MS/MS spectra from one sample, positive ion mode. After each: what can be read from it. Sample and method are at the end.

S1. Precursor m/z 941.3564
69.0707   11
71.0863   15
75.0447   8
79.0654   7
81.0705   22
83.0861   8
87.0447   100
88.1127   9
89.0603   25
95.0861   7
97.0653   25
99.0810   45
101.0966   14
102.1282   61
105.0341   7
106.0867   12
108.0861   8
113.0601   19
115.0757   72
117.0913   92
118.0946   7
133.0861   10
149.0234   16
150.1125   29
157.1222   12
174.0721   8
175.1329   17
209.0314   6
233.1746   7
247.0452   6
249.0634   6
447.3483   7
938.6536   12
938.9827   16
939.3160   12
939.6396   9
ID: Low-mass fragments fit 150.1125 C6H16NO3+, 106.0867 C4H12NO2+, 102.1282 C6H16N+, 89.0603 C4H9O2+, 88.1127 C5H14N+, 87.0447 C4H7O2+, 83.0861 C6H11+, 81.0705 C6H9+, 75.0447 C3H7O2+, 71.0863 C5H11+, 69.0707 C5H9+. Possible markers: 89.0603 (polyethylene glycol unit). RT 82.5 min.

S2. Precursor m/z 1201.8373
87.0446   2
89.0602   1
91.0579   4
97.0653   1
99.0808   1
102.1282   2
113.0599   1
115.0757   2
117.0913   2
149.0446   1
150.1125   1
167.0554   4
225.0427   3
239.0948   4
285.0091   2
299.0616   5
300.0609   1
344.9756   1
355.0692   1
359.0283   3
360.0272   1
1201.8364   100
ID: Likely siloxane background ion. Estimated probability 0.95. RT 82.6 min.

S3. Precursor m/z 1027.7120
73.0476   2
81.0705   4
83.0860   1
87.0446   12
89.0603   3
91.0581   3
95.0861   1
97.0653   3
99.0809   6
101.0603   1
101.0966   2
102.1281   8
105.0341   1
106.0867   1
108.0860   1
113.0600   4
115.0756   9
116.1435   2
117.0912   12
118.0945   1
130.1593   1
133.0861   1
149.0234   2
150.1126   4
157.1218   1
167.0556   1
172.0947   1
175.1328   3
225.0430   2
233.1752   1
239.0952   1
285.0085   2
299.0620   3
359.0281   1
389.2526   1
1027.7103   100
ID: Ion formula probably C51H104NaO18+. Estimated probability 0.50. RT 82.7 min.
Assigned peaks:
  81.0705 C6H9+
  83.0860 C6H11+
  87.0446 C4H7O2+
  89.0603 C4H9O2+
  95.0861 C7H11+
  97.0653 C6H9O+
  99.0809 C6H11O+
  101.0603 C5H9O2+
  101.0966 C6H13O+
  105.0341 C7H5O+
  113.0600 C6H9O2+
  115.0756 C6H11O2+
  117.0912 C6H13O2+
  157.1218 C9H17O2+
  167.0556 C5H11O6+
  175.1328 C9H19O3+
  233.1752 C12H25O4+
  1027.7103 C51H104NaO18+ (precursor)

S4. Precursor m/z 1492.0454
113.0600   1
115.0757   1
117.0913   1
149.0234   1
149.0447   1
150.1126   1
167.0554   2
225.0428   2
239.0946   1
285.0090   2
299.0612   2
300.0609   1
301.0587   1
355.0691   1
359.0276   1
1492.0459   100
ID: Likely siloxane background ion. Estimated probability 0.95. RT 82.7 min.

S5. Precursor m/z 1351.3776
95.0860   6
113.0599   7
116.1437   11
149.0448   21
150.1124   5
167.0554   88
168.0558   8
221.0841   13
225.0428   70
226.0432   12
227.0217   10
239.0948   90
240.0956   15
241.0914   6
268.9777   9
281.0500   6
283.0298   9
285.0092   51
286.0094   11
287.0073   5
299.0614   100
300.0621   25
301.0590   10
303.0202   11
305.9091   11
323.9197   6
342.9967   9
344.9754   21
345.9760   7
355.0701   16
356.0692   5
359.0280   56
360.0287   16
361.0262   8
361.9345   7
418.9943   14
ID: Likely siloxane background ion. Estimated probability 0.95. RT 82.7 min.

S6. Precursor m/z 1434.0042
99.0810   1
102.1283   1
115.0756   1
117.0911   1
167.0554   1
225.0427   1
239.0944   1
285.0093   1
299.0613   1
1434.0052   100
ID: Likely siloxane background ion. Estimated probability 0.95. RT 82.7 min.

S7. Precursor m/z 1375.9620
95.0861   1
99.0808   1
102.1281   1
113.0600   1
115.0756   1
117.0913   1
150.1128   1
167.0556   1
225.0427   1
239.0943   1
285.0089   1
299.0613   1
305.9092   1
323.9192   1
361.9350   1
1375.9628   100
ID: Likely siloxane background ion. Estimated probability 0.95. RT 82.8 min.

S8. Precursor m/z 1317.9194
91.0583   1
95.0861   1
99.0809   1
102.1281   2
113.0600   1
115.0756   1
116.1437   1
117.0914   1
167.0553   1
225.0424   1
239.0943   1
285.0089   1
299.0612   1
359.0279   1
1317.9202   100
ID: Likely siloxane background ion. Estimated probability 0.95. RT 82.8 min.

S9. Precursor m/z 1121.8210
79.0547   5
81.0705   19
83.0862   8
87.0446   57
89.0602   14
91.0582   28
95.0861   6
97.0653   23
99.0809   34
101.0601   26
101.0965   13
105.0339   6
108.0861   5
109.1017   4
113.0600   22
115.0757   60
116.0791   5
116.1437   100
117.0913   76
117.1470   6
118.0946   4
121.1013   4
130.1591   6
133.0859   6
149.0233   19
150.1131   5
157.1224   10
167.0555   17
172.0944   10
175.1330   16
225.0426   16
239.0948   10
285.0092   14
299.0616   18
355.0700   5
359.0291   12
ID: Low-mass fragments fit 150.1131 C6H16NO3+, 130.1591 C8H20N+, 116.1437 C7H18N+, 89.0602 C4H9O2+, 87.0446 C4H7O2+, 83.0862 C6H11+, 81.0705 C6H9+. RT 82.9 min.

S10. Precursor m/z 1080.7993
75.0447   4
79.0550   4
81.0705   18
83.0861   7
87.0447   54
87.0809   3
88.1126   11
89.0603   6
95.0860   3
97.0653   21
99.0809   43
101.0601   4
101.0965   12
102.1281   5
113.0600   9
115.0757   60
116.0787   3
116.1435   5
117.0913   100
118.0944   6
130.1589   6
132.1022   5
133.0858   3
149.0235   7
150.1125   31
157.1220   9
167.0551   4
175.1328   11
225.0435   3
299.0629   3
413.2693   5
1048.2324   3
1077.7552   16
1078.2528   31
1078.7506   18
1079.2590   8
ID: Low-mass fragments fit 150.1125 C6H16NO3+, 130.1589 C8H20N+, 116.1435 C7H18N+, 89.0603 C4H9O2+, 88.1126 C5H14N+, 87.0447 C4H7O2+, 83.0861 C6H11+, 81.0705 C6H9+. RT 82.9 min.

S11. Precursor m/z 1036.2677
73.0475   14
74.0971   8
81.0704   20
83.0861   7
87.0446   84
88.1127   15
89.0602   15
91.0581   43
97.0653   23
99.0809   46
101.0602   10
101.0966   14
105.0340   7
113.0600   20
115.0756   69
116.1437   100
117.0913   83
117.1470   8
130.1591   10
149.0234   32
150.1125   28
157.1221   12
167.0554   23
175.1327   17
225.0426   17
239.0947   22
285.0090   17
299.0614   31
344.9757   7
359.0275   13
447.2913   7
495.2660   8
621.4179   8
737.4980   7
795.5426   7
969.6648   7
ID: Low-mass fragments fit 150.1125 C6H16NO3+, 130.1591 C8H20N+, 116.1437 C7H18N+, 89.0602 C4H9O2+, 88.1127 C5H14N+, 87.0446 C4H7O2+, 83.0861 C6H11+, 74.0971 C4H12N+. Possible markers: 89.0602 (polyethylene glycol unit). RT 82.9 min.

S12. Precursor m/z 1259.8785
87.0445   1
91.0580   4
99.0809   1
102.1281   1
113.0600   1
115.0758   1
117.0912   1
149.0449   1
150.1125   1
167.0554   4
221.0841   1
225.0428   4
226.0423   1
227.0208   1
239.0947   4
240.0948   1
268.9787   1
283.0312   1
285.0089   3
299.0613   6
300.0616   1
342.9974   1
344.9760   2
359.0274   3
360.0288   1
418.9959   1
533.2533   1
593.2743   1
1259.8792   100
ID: Likely siloxane background ion. Estimated probability 0.95. RT 83.0 min.

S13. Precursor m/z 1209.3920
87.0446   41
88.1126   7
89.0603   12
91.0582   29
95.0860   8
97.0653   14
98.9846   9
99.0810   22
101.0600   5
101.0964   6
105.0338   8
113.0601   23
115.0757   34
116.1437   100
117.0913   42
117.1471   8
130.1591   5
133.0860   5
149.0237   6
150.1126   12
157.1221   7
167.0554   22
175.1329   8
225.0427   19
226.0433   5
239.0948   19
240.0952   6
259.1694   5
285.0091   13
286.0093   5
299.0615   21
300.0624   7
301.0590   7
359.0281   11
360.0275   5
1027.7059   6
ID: Low-mass fragments fit 150.1126 C6H16NO3+, 116.1437 C7H18N+, 89.0603 C4H9O2+, 88.1126 C5H14N+, 87.0446 C4H7O2+. RT 83.1 min.

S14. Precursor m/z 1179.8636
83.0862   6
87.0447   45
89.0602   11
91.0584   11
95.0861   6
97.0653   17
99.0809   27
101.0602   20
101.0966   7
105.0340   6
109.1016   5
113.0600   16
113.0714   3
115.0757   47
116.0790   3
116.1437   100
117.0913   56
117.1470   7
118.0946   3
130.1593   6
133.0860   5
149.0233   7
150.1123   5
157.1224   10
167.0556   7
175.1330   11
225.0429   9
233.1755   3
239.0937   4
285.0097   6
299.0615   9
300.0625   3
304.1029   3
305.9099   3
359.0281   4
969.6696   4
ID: Low-mass fragments fit 150.1123 C6H16NO3+, 130.1593 C8H20N+, 116.1437 C7H18N+, 89.0602 C4H9O2+, 87.0447 C4H7O2+, 83.0862 C6H11+. RT 83.1 min.

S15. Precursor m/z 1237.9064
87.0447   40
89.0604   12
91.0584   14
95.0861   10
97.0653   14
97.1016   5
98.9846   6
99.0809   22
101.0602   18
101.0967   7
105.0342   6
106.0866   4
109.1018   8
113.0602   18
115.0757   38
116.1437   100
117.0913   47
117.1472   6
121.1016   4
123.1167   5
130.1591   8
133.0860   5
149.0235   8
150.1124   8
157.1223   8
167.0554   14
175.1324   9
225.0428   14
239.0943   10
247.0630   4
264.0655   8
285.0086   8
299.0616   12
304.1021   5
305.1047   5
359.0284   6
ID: Low-mass fragments fit 150.1124 C6H16NO3+, 130.1591 C8H20N+, 116.1437 C7H18N+, 89.0604 C4H9O2+, 87.0447 C4H7O2+. RT 83.1 min.

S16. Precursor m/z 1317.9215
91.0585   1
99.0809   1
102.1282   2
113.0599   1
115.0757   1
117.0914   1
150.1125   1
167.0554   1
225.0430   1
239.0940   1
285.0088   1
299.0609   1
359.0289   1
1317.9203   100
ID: Likely siloxane background ion. Estimated probability 0.95. RT 83.1 min.

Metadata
Organism: Theonella swinhoei
Instrument: Q Exactive
Study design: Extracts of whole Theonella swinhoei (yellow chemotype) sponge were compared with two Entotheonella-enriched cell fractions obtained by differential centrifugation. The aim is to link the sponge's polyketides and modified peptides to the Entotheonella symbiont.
Strain: yellow chemotype
Project: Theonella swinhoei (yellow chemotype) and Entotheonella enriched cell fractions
